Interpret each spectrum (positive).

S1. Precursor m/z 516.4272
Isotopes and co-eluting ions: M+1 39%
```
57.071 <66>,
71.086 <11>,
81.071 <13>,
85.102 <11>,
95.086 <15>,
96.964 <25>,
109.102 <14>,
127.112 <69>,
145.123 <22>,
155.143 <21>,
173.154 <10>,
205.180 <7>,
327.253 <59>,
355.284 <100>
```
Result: Ion formula C29H58NO6+; adduct and structure open. Class: Glycerolipids. RT 22.8 min. Collision energy 27.5.
Peak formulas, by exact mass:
  57.071 C4H9+
  71.086 C5H11+
  81.071 C6H9+
  85.102 C6H13+
  95.086 C7H11+
  109.102 C8H13+
  127.112 C8H15O+
  145.123 C8H17O2+
  155.143 C10H19O+
  173.154 C10H21O2+
  205.180 C11H25O3+

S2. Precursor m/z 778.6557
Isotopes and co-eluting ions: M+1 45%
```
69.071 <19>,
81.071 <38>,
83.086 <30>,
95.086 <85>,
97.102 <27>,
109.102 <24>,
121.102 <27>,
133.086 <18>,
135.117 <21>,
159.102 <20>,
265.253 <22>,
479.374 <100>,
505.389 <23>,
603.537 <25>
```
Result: Tentative composition C47H88NO7+. RT 33.8 min. Collision energy 27.5.
Peak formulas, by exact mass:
  69.071 C5H9+
  81.071 C6H9+
  83.086 C6H11+
  95.086 C7H11+
  97.102 C7H13+
  109.102 C8H13+
  159.102 C8H15O3+
  265.253 C18H33O+
  479.374 C29H51O5+
  505.389 C31H53O5+
  603.537 C39H71O4+

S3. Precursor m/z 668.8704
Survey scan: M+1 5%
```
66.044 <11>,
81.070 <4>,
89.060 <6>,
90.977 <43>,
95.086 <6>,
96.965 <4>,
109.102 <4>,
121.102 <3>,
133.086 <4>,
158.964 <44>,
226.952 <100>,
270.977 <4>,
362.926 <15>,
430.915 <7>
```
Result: Small ions: 95.086 C7H11+, 89.060 C4H9O2+. RT 32.7 min. Collision energy 27.5.

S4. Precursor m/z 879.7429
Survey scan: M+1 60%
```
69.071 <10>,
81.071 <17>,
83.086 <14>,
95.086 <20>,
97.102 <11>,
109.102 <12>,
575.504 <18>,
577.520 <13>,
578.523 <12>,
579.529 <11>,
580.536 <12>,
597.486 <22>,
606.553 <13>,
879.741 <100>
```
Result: Likely formula C55H100O6 ([M+Na]+, ion C55H100NaO6+). Class: Glycerolipids. RT 28.5 min. Collision energy 27.5.
Peak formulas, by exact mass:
  69.071 C5H9+
  81.071 C6H9+
  83.086 C6H11+
  95.086 C7H11+
  97.102 C7H13+
  109.102 C8H13+
  597.486 C37H66NaO4+
  879.741 precursor

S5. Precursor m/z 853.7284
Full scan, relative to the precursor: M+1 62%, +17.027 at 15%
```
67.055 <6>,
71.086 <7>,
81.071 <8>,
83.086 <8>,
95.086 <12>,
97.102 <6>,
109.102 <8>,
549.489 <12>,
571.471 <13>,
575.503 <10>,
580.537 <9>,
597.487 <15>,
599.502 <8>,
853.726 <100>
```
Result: Tentative composition C53H98NaO6+. RT 31.4 min. Collision energy 27.5.
Peak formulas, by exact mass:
  67.055 C5H7+
  71.086 C5H11+
  81.071 C6H9+
  83.086 C6H11+
  95.086 C7H11+
  97.102 C7H13+
  109.102 C8H13+
  571.471 C35H64NaO4+
  575.503 C35H68NaO4+
  597.487 C37H66NaO4+
  599.502 C37H68NaO4+
  853.726 precursor

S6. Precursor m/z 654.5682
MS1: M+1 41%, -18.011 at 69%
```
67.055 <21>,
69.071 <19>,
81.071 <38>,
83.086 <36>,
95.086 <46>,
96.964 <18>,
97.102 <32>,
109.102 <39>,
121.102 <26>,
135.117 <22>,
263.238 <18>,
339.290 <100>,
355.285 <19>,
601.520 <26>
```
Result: Tentative composition C39H76NO6+. RT 32.9 min. Collision energy 27.5.
Peak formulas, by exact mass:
  67.055 C5H7+
  69.071 C5H9+
  81.071 C6H9+
  83.086 C6H11+
  95.086 C7H11+
  97.102 C7H13+
  109.102 C8H13+
  263.238 C18H31O+
  339.290 C21H39O3+
  355.285 C21H39O4+
  601.520 C39H69O4+

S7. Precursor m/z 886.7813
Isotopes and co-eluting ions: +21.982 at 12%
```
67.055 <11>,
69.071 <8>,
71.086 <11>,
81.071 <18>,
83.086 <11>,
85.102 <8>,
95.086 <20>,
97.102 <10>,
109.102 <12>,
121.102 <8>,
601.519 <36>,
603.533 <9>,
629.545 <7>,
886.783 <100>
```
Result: Small ions: 109.102 C8H13+, 97.102 C7H13+, 95.086 C7H11+, 85.102 C6H13+, 83.086 C6H11+, 81.071 C6H9+, 71.086 C5H11+, 69.071 C5H9+, 67.055 C5H7+. RT 23.0 min. Collision energy 27.5.

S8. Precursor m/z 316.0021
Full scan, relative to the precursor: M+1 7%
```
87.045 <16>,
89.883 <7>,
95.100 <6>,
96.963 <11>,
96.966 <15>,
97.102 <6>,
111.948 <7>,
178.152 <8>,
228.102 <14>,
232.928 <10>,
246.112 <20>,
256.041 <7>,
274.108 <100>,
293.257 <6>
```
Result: Small ions: 97.102 C7H13+, 87.045 C4H7O2+. RT 33.6 min. Collision energy 27.5.

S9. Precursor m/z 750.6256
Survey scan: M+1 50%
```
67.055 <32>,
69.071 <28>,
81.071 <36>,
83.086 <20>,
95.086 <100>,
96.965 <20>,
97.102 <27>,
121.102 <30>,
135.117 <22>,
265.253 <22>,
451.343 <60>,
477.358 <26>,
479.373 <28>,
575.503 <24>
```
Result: Likely formula C45H80O7 ([M+NH4]+, ion C45H84NO7+). RT 33.2 min. Collision energy 27.5.
Peak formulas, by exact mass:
  67.055 C5H7+
  69.071 C5H9+
  81.071 C6H9+
  83.086 C6H11+
  95.086 C7H11+
  97.102 C7H13+
  265.253 C18H33O+
  451.343 C27H47O5+

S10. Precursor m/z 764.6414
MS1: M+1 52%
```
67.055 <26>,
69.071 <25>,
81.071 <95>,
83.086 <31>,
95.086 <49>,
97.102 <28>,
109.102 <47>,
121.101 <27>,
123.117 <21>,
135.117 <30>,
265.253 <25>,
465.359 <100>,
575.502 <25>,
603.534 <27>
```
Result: Tentative composition C46H86NO7+. RT 33.0 min. Collision energy 27.5.
Peak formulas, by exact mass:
  67.055 C5H7+
  69.071 C5H9+
  81.071 C6H9+
  83.086 C6H11+
  95.086 C7H11+
  97.102 C7H13+
  109.102 C8H13+
  265.253 C18H33O+
  465.359 C28H49O5+

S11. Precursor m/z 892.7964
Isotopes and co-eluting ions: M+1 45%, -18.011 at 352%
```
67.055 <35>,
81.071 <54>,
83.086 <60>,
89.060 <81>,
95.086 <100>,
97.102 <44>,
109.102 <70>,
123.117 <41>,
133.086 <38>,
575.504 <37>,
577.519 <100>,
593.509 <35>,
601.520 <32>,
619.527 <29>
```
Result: Ion formula C55H106NO7+; adduct and structure open. Class: Glycerolipids. RT 33.6 min. Collision energy 27.5.
Peak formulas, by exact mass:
  67.055 C5H7+
  81.071 C6H9+
  83.086 C6H11+
  95.086 C7H11+
  97.102 C7H13+
  109.102 C8H13+
  575.504 C37H67O4+

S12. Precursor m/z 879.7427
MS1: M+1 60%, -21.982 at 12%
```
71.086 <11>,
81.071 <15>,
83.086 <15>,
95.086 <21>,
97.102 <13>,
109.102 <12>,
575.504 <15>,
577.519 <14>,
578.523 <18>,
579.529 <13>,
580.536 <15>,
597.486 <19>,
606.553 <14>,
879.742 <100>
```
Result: Likely formula C55H100O6 ([M+Na]+, ion C55H100NaO6+). Class: Glycerolipids. RT 27.4 min. Collision energy 27.5.
Peak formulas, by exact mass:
  71.086 C5H11+
  81.071 C6H9+
  83.086 C6H11+
  95.086 C7H11+
  97.102 C7H13+
  109.102 C8H13+
  577.519 C35H70NaO4+
  597.486 C37H66NaO4+
  879.742 precursor

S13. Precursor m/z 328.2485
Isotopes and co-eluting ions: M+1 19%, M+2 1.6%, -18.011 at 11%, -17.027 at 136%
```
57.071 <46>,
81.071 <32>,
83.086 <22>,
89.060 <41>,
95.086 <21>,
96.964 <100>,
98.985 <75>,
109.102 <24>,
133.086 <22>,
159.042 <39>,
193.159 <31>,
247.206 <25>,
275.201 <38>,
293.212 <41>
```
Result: Likely formula C18H30O4 ([M+NH4]+, ion C18H34NO4+). RT 33.8 min. Collision energy 27.5.
Peak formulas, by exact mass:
  57.071 C4H9+
  81.071 C6H9+
  83.086 C6H11+
  95.086 C7H11+
  109.102 C8H13+
  193.159 C13H21O+
  247.206 C17H27O+
  275.201 C18H27O2+
  293.212 C18H29O3+

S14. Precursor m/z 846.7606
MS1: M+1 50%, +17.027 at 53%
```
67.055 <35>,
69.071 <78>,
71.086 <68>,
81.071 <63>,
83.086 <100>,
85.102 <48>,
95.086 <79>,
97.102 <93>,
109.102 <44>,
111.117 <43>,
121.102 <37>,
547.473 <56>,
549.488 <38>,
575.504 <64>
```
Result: Small ions: 111.117 C8H15+, 109.102 C8H13+, 97.102 C7H13+, 95.086 C7H11+, 85.102 C6H13+, 83.086 C6H11+, 81.071 C6H9+, 71.086 C5H11+, 69.071 C5H9+, 67.055 C5H7+. RT 23.0 min. Collision energy 27.5.

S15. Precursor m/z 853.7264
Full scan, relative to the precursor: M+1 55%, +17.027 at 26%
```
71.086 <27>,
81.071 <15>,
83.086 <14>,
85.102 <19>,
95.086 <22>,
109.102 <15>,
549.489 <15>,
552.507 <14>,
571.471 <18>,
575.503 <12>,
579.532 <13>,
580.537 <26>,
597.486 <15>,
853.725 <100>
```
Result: Likely formula C53H98O6 ([M+Na]+, ion C53H98NaO6+). Class: Glycerolipids. RT 24.7 min. Collision energy 27.5.
Peak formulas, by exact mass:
  71.086 C5H11+
  81.071 C6H9+
  83.086 C6H11+
  85.102 C6H13+
  95.086 C7H11+
  109.102 C8H13+
  571.471 C35H64NaO4+
  575.503 C35H68NaO4+
  597.486 C37H66NaO4+
  853.725 precursor

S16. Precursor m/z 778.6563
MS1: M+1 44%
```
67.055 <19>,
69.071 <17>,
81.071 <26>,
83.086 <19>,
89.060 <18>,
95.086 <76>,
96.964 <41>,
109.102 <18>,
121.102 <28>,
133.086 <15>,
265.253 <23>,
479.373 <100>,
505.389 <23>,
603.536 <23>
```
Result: Tentative composition C47H88NO7+. RT 33.2 min. Collision energy 27.5.
Peak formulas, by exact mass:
  67.055 C5H7+
  69.071 C5H9+
  81.071 C6H9+
  83.086 C6H11+
  95.086 C7H11+
  109.102 C8H13+
  479.373 C29H51O5+
  603.536 C39H71O4+

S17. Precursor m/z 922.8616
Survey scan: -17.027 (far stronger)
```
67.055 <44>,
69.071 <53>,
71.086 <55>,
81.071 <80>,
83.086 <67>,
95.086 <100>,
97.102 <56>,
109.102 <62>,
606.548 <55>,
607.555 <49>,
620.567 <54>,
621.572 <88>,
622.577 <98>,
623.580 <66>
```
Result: Small ions: 109.102 C8H13+, 97.102 C7H13+, 95.086 C7H11+, 83.086 C6H11+, 81.071 C6H9+, 71.086 C5H11+, 69.071 C5H9+, 67.055 C5H7+. RT 23.2 min. Collision energy 27.5.

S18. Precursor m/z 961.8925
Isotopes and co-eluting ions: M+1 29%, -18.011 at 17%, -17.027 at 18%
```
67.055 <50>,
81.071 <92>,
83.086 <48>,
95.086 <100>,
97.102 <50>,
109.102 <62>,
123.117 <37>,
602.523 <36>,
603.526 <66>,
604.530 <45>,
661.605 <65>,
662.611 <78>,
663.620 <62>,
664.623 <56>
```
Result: Tentative composition C60H117N2O6+. Another ion of the same compound would help confirm this. RT 23.7 min. Collision energy 27.5.
Peak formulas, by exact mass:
  67.055 C5H7+
  81.071 C6H9+
  83.086 C6H11+
  95.086 C7H11+
  97.102 C7H13+
  109.102 C8H13+
  603.526 C38H69NO4+•
  661.605 C42H79NO4+•
  662.611 C42H80NO4+

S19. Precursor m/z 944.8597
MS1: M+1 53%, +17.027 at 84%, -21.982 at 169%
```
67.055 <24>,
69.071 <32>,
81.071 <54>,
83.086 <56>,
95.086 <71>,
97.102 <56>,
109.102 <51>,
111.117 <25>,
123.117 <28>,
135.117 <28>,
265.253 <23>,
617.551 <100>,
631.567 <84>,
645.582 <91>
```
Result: Small ions: 111.117 C8H15+, 109.102 C8H13+, 97.102 C7H13+, 95.086 C7H11+, 83.086 C6H11+, 81.071 C6H9+, 69.071 C5H9+, 67.055 C5H7+. RT 23.9 min. Collision energy 27.5.

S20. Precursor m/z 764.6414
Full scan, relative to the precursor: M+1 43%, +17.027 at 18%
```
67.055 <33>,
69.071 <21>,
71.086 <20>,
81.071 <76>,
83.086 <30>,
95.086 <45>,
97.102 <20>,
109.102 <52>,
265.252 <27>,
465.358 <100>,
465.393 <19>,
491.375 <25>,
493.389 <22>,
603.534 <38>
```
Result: Tentative composition C46H86NO7+. RT 34.0 min. Collision energy 27.5.
Peak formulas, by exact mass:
  67.055 C5H7+
  69.071 C5H9+
  71.086 C5H11+
  81.071 C6H9+
  83.086 C6H11+
  95.086 C7H11+
  97.102 C7H13+
  109.102 C8H13+
  465.358 C28H49O5+
  491.375 C30H51O5+
  493.389 C30H53O5+

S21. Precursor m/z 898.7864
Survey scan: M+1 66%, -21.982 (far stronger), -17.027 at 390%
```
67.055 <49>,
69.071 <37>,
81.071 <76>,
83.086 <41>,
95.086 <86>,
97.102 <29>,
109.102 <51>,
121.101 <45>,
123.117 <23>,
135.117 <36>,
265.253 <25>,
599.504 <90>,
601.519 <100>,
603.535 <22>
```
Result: Ion formula C57H104NO6+; adduct and structure open. Class: Glycerolipids. RT 27.1 min. Collision energy 27.5.
Peak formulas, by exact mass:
  67.055 C5H7+
  69.071 C5H9+
  81.071 C6H9+
  83.086 C6H11+
  95.086 C7H11+
  97.102 C7H13+
  109.102 C8H13+
  265.253 C18H33O+
  599.504 C39H67O4+

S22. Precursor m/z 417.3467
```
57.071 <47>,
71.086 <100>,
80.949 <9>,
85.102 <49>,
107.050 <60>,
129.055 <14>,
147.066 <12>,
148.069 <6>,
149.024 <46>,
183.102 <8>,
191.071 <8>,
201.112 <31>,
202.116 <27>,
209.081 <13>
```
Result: Tentative composition C24H46N2NaO2+. Another ion of the same compound would help confirm this. The spectrum may be mixed. RT 27.5 min. Collision energy 27.5.
Peak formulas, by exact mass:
  57.071 C4H9+
  71.086 C5H11+
  85.102 C6H13+
  107.050 C7H7O+

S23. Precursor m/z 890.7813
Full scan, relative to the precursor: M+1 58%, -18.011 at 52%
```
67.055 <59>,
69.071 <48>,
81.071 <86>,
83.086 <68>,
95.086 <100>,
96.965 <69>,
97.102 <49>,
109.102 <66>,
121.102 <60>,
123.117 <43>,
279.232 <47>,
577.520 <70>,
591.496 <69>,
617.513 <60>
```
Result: Tentative composition C55H104NO7+. RT 33.8 min. Collision energy 27.5.
Peak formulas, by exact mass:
  67.055 C5H7+
  69.071 C5H9+
  81.071 C6H9+
  83.086 C6H11+
  95.086 C7H11+
  97.102 C7H13+
  109.102 C8H13+
  279.232 C18H31O2+
  577.520 C37H69O4+

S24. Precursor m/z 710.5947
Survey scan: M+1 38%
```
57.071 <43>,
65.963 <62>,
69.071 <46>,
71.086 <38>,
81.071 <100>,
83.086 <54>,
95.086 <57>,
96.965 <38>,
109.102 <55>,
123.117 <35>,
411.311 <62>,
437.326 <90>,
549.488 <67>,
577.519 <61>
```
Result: Small ions: 109.102 C8H13+, 95.086 C7H11+, 83.086 C6H11+, 81.071 C6H9+, 71.086 C5H11+, 69.071 C5H9+. RT 33.1 min. Collision energy 27.5.

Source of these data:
Organism: Homo sapiens
Mass spectrometer: Thermo Q Exactive Orbitrap
Preparation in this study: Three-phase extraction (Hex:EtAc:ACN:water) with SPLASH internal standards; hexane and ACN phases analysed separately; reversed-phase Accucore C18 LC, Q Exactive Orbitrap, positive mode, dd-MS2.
Extract: hexane phase (neutral lipids)
Clinical group: healthy
Material: adipose tissue
Run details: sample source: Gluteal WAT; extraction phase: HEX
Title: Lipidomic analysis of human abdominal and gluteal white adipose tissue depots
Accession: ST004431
